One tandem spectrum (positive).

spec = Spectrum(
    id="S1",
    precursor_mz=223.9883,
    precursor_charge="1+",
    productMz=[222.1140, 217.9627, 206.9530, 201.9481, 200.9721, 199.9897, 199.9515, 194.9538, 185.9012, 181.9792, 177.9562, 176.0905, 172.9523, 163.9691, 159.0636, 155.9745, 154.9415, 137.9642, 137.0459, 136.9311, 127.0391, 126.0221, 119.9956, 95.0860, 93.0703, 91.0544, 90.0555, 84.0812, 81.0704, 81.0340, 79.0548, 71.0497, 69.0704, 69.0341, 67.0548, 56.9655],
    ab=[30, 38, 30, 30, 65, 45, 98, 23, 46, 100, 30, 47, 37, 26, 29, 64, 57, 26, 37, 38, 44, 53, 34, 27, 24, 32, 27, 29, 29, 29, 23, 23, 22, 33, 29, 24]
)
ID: Likely inorganic or metal-containing ion. This scan alone may not settle the call. Estimated probability 0.78. tR 0.5 min.

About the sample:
Organism or sample type: Mus musculus
Instrument: Q Exactive
Material: heart slices
Latitude and longitude as deposited: 35.19 N, 97.44 W
Method: C8 column, positive mode, Q Exactive
Extract: methanol-water (1:1)
Title: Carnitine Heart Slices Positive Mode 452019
